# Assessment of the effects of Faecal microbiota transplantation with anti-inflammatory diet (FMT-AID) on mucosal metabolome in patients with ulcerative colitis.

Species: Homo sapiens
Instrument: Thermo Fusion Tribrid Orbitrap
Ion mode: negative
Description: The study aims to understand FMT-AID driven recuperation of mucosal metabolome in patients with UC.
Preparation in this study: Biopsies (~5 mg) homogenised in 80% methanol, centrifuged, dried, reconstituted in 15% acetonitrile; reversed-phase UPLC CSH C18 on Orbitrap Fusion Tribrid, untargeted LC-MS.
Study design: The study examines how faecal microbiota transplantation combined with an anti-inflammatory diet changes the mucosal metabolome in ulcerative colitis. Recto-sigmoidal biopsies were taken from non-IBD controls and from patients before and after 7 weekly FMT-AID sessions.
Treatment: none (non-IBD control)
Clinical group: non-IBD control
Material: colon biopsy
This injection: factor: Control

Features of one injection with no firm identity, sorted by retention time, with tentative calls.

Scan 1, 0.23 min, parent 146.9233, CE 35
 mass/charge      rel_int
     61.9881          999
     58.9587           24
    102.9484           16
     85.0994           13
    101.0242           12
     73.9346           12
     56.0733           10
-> Likely inorganic or metal-containing ion. A better scan would help confirm this. The spectrum may be mixed.

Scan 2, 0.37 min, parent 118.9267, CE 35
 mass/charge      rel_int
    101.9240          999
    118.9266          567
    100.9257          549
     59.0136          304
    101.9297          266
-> Likely inorganic or metal-containing ion. The spectrum may be mixed.

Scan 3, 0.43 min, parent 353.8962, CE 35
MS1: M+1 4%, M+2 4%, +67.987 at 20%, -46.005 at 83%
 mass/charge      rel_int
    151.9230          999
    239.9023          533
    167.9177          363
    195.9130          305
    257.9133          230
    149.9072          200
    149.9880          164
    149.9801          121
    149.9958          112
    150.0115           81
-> Likely inorganic or metal-containing ion.

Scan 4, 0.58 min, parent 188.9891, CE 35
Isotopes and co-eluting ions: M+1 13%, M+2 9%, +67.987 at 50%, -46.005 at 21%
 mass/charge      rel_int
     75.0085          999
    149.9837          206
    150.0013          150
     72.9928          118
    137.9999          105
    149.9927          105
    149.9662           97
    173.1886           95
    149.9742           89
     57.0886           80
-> No annotation.

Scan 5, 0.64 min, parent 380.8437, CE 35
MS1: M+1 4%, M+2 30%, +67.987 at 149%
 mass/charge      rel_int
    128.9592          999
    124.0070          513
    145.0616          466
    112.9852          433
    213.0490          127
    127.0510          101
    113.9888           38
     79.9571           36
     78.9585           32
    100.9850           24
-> Unknown.

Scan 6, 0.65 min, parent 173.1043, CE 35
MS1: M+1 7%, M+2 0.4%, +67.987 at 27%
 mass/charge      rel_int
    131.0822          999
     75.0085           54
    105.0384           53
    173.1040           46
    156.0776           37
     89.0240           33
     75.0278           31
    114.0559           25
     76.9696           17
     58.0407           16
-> Tentatively Arginine, NC(N)=NCCCC(N)C(=O)O or a related isomer (C6H14N4O2, [M-H]-). Likely class: Carboxylic acids and derivatives. A better scan would help confirm this.
Peaks: 131.0822 = C5H11N2O2-; 173.1040 = C6H13N4O2- precursor
Possible structures for C6H14N4O2 [M-H]- (probability): Arginine, NC(N)=NCCCC(N)C(=O)O 37%; something else 63%

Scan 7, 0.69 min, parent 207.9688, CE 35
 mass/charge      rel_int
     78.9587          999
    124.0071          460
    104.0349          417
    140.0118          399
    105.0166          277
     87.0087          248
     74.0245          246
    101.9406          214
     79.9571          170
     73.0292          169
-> No annotation. The spectrum may be mixed.

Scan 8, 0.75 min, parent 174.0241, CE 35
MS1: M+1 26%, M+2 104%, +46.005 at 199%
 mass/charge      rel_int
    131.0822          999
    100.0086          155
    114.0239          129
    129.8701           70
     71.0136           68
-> No annotation.

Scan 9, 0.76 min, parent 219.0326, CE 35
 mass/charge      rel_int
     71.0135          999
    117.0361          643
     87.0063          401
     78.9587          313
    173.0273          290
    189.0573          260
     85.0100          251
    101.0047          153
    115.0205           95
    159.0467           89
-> Unknown. The spectrum may be mixed.

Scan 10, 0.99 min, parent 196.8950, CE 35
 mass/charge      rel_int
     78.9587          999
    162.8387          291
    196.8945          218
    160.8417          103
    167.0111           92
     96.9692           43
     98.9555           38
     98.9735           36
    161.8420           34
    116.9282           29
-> Likely inorganic or metal-containing ion. The spectrum may be mixed.

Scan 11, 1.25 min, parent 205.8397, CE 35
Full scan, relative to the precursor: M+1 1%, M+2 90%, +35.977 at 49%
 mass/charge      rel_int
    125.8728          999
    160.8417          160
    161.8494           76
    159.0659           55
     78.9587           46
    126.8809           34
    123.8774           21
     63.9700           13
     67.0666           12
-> Likely inorganic or metal-containing ion.

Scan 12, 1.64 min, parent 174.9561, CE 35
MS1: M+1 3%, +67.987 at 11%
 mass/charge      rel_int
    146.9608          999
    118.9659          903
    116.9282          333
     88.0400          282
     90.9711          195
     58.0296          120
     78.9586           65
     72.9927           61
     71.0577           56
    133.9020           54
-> Likely inorganic or metal-containing ion.

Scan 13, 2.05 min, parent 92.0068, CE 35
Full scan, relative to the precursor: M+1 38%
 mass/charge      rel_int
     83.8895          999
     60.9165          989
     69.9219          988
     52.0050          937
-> Likely inorganic or metal-containing ion.

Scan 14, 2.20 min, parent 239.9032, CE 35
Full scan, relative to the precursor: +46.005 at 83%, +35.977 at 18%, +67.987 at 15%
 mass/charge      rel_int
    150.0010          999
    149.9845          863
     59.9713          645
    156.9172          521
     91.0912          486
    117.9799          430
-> Likely inorganic or metal-containing ion. A better scan would help confirm this.

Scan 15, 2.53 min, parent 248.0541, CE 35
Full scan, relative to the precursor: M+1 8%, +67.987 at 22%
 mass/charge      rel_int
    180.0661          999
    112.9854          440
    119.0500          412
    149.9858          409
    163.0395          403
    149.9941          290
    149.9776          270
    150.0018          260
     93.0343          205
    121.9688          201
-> Tentative composition C10H11NNaO5-. This ion alone may not settle the call.
Peaks: 93.0343 = C6H5O-; 112.9854 = C2H2NaO4-; 119.0500 = C8H7O-; 149.9941 = C5H3NaO4-•; 163.0395 = C9H7O3-; 180.0661 = C9H10NO3-

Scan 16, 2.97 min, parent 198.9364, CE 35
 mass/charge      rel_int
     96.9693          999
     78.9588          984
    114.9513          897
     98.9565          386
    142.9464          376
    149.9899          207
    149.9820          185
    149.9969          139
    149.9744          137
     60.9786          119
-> Likely inorganic or metal-containing ion.

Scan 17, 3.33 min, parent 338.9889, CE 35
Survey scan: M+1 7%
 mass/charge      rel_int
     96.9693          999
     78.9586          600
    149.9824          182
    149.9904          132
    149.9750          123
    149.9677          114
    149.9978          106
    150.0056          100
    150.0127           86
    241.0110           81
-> Tentative composition C6H13O12P2-. The call may need more than this one scan.
Peaks: 78.9586 = O3P-; 96.9693 = H2O4P-; 241.0110 = C6H10O8P-
Possible structures (probability): 1,6-di-O-phosphono-fructose, O=C(COP(=O)(O)O)C(O)C(O)C(O)COP(=O)(O)O as [M-H]- 27%; Dihydroxyacetone phosphate, O=C(CO)COP(=O)(O)O as [2M-H]- 14%; Fosfructose, O=P(O)(O)OCC1OC(O)(COP(=O)(O)O)C(O)C1O as [M-H]- 10%; something else 49%

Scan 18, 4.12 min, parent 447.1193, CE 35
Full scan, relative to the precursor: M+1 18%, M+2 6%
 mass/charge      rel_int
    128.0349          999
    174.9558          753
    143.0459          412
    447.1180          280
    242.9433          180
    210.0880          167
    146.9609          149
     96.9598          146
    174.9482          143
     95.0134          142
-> Likely formula C16H24N4O9S ([M-H]-, ion C16H23N4O9S-). A better scan would help confirm this.
Peaks: 95.0134 = C5H3O2-; 96.9598 = HO4S-; 128.0349 = C5H6NO3-; 143.0459 = C5H7N2O3-; 174.9558 = CH3O8S-; 210.0880 = C9H12N3O3-; 447.1180 = C16H23N4O9S- precursor

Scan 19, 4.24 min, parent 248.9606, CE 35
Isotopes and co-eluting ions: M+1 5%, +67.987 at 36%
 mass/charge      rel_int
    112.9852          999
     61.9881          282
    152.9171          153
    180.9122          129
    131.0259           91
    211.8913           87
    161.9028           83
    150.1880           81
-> Likely inorganic or metal-containing ion. A better scan would help confirm this.

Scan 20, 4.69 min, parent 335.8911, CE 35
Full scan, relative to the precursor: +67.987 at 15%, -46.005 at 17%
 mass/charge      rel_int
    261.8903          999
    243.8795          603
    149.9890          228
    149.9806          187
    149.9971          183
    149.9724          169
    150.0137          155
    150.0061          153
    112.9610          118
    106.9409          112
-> Likely inorganic or metal-containing ion.

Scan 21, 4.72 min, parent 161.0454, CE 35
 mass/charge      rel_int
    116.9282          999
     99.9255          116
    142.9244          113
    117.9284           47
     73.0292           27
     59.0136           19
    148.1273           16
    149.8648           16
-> Likely inorganic or metal-containing ion. The spectrum may be mixed.

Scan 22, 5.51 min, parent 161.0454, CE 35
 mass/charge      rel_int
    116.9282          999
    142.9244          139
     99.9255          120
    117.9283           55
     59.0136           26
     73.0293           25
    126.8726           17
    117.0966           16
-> Likely inorganic or metal-containing ion. The spectrum may be mixed.

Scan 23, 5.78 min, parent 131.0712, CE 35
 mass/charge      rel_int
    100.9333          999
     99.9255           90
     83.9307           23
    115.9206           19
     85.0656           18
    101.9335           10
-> Likely inorganic or metal-containing ion. The spectrum may be mixed.

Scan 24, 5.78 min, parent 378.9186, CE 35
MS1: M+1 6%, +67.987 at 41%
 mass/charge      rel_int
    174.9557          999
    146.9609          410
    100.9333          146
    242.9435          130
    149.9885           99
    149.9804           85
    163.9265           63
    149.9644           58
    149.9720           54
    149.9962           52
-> Likely inorganic or metal-containing ion.

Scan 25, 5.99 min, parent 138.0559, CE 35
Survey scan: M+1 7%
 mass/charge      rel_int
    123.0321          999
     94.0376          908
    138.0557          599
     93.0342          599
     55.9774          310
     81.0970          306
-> Tentative composition C7H8NO2-.
Peaks: 93.0342 = C6H5O-; 123.0321 = C6H5NO2-•; 138.0557 = C7H8NO2- precursor

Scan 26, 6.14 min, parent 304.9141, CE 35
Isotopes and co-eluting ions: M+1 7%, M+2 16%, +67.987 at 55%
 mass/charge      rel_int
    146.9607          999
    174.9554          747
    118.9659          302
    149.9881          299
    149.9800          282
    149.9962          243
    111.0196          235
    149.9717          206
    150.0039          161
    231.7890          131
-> Likely inorganic or metal-containing ion.

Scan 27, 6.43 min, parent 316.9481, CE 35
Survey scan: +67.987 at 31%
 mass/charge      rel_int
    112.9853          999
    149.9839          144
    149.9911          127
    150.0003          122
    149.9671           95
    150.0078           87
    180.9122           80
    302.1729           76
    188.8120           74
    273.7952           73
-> Likely inorganic or metal-containing ion.

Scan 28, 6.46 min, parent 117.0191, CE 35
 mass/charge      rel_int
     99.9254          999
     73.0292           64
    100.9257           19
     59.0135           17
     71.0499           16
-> The ion is C4H5O4-. Much of the strong signal is not assigned to this ion. The spectrum may be mixed.

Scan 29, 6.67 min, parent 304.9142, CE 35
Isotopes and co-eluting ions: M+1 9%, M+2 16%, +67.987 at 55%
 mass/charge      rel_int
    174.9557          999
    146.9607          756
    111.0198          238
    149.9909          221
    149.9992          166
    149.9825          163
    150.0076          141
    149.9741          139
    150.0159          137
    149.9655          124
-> Likely inorganic or metal-containing ion.

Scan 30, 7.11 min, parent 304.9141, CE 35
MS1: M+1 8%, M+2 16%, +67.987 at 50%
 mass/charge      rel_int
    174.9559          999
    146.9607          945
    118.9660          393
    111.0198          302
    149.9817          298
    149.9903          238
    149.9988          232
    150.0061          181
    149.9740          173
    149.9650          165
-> Likely inorganic or metal-containing ion.

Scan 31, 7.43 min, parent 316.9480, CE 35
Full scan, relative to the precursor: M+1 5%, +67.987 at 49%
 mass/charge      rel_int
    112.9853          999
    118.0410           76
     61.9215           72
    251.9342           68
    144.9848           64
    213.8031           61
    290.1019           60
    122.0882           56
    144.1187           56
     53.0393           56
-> Likely inorganic or metal-containing ion.

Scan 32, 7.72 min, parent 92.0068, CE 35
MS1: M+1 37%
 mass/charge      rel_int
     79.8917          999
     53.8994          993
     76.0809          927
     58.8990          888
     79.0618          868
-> Likely inorganic or metal-containing ion.

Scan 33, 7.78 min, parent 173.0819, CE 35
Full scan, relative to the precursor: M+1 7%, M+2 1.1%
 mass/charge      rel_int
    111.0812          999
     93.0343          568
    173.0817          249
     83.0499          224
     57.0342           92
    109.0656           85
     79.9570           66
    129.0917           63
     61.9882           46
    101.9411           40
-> [M-H]- of C8H14O4, probably Suberic acid, O=C(O)CCCCCCC(=O)O.
Peaks: 57.0342 = C3H5O-; 83.0499 = C5H7O-; 93.0343 = C6H5O-; 109.0656 = C7H9O-; 111.0812 = C7H11O-; 129.0917 = C7H13O2-; 173.0817 = C8H13O4- precursor
Possible structures for C8H14O4 [M-H]- (probability): Suberic acid, O=C(O)CCCCCCC(=O)O 80%; something else 20%

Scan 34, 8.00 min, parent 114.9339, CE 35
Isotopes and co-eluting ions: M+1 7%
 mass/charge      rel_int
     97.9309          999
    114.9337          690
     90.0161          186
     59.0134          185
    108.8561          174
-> Likely inorganic or metal-containing ion.
